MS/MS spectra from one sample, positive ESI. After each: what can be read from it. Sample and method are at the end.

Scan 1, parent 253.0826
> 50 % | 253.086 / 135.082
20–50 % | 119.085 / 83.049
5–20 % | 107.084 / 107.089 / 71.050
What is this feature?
C14H14NaO3+; most likely C14H14O3 as [M+Na]+. No structure assigned. Likely class: Naphthalenes. This ion alone may not settle the call. Confidence 0.72. Eluted at 0.5 min.
Annotated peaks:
  71.050 C4H7O+
  83.049 C5H7O+
  135.082 C9H11O+
  253.086 C14H14NaO3+ (precursor)

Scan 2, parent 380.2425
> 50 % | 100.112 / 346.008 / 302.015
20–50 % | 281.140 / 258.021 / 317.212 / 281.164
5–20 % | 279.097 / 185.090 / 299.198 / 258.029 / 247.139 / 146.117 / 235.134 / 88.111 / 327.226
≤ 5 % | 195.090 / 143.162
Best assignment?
Low-mass fragments fit 100.112 C6H14N+, 88.111 C5H14N+. Eluted at 0.5 min.

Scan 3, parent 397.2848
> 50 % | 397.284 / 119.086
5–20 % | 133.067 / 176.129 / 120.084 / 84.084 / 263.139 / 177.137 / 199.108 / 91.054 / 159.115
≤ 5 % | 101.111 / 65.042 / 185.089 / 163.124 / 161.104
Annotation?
Low-mass fragments fit 119.086 C9H11+, 91.054 C7H7+. Eluted at 0.5 min.

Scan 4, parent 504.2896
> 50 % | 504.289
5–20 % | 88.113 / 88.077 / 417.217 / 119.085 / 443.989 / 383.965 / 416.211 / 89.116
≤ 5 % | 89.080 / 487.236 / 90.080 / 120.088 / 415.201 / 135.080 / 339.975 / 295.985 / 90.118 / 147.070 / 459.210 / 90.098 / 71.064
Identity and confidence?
Low-mass fragments fit 119.085 C9H11+, 88.113 C5H14N+, 88.077 C4H10NO+. Eluted at 0.6 min.

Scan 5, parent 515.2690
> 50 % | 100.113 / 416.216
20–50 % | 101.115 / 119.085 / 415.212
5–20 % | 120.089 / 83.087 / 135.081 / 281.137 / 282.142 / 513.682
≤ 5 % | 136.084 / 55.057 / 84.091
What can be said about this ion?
Low-mass fragments fit 119.085 C9H11+, 100.113 C6H14N+, 83.087 C6H11+. Eluted at 0.6 min.

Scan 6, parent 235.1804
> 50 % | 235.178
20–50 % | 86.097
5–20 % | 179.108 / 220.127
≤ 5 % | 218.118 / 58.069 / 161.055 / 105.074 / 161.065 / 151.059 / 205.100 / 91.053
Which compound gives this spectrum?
Tentative formulas, best first: C14H23N2O+ (31% of fragment height). Low-mass fragments fit 86.097 C5H12N+. Eluted at 0.7 min.

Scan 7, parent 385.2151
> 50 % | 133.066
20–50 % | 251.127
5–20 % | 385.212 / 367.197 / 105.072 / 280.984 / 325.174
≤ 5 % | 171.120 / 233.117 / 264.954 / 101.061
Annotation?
Best ion formula, uncertain: C22H29N2O4+. This scan alone may not settle the call. Confidence 0.83. Eluted at 0.9 min.
Annotated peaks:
  133.066 C9H9O+
  233.117 C14H17O3+
  251.127 C14H19O4+
  385.212 C22H29N2O4+ (precursor)

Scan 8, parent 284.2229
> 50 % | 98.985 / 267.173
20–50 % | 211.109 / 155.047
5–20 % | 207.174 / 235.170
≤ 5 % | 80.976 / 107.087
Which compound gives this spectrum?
Composition C16H30NO3+; not identified further. This scan alone may not settle the call. Some main peaks are unassigned, so the spectrum may be mixed. Eluted at 1.1 min.

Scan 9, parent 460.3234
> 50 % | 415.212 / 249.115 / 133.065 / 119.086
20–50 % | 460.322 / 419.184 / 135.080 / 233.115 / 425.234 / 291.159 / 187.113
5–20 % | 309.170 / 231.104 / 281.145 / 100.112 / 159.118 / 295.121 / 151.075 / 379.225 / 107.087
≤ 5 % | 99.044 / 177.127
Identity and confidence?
Low-mass fragments fit 159.118 C12H15+, 119.086 C9H11+, 100.112 C6H14N+. Eluted at 1.2 min.

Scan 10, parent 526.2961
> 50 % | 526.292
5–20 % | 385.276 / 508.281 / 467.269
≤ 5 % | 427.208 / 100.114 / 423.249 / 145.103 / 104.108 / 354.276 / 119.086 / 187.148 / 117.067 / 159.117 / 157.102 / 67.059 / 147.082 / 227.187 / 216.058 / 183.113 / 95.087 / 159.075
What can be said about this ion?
Likely the lipid LPE 22:6 (C27H44NO7P, [M+H]+). Confidence 0.82. Eluted at 1.3 min.
Annotated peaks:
  104.108 C5H14NO+
  119.086 C9H11+
  157.102 C12H13+
  159.117 C12H15+
  187.148 C14H19+
  385.276 C25H37O3+
  423.249 C20H40O7P+
  508.281 C27H43NO6P+ (loss of H2O)
  526.292 C27H45NO7P+ (precursor)

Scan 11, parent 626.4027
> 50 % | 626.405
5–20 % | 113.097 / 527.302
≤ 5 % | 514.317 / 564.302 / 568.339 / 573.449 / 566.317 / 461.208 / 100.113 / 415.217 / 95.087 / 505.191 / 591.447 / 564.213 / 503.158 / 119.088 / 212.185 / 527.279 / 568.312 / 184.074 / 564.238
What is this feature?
Low-mass fragments fit 113.097 C7H13O+, 100.113 C6H14N+. Eluted at 1.3 min.

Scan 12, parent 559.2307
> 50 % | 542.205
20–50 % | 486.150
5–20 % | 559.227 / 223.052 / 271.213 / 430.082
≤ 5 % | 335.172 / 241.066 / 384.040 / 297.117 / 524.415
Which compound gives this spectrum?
Tentative formulas, best first: C29H34F3N4O2S+ (96% of fragment height). Precursor loses NH3 to 542.205. Eluted at 1.4 min.

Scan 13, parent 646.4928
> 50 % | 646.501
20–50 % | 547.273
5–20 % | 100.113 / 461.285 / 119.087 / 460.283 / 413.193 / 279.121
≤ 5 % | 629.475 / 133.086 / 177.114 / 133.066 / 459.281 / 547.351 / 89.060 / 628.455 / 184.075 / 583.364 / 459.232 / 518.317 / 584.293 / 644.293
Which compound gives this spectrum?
Low-mass fragments fit 119.087 C9H11+, 100.113 C6H14N+, 89.060 C4H9O2+. Eluted at 1.5 min.

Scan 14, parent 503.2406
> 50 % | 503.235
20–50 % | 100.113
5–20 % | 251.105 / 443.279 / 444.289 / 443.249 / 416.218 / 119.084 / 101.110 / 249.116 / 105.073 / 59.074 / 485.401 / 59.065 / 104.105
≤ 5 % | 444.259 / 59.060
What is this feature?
Low-mass fragments fit 100.113 C6H14N+, 59.060 C2H7N2+. Eluted at 1.6 min.

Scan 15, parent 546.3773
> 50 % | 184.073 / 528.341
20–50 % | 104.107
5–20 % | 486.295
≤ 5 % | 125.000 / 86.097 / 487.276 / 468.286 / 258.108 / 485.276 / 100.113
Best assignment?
Tentative formulas, best first: C32H52NO6+ (84% of fragment height). Low-mass fragments fit 104.107 C5H14NO+. Eluted at 1.6 min.

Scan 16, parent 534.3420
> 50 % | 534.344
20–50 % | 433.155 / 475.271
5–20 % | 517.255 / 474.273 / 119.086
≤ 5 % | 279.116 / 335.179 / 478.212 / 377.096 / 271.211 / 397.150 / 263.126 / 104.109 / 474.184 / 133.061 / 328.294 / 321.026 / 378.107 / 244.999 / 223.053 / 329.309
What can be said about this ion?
Precursor loses C3H9N to 475.271. Low-mass fragments fit 119.086 C9H11+. Eluted at 1.9 min.

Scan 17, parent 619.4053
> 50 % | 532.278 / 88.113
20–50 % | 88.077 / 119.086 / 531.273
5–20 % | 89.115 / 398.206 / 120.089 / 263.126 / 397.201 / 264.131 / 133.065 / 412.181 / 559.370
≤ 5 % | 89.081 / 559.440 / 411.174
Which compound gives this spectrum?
Low-mass fragments fit 119.086 C9H11+, 88.113 C5H14N+, 88.077 C4H10NO+. Eluted at 2.2 min.

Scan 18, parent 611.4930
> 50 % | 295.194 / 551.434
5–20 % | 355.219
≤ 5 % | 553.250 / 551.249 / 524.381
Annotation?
Tentative formulas, best first: C42H63N2O+ (71% of fragment height). Eluted at 2.2 min.

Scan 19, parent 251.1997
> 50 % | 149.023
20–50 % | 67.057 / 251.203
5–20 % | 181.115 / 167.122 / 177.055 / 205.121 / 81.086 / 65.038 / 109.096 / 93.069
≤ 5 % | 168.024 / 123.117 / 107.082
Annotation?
Best ion formula, uncertain: C16H27O2+. This scan alone may not settle the call. Some main peaks are unassigned, so the spectrum may be mixed. Eluted at 2.2 min.

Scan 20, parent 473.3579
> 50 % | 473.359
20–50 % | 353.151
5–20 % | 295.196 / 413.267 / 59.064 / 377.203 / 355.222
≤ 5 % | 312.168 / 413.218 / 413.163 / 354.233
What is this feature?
Best ion formula, uncertain: C28H50NaO4+. This ion alone may not settle the call. Eluted at 2.2 min.

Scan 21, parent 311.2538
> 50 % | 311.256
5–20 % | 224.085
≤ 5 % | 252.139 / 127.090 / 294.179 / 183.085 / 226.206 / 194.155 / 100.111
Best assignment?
Best ion formula, uncertain: C17H36NaO3+. This ion alone may not settle the call. Eluted at 2.3 min.

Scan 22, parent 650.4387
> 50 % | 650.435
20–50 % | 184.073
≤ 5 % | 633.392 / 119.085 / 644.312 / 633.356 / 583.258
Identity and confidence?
Likely the lipid PC 25:1;O (C33H64NO9P, [M+H]+). Confidence 0.81. Eluted at 2.6 min.
Annotated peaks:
  119.085 C9H11+
  184.073 C5H15NO4P+
  650.435 C33H65NO9P+ (precursor)

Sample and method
Organism: Homo sapiens
This injection: treatment: peak exercise; clinical group: scleroderma with PAH; material: plasma; method: reversed-phase LC-MS, positive mode, QTOF
Project: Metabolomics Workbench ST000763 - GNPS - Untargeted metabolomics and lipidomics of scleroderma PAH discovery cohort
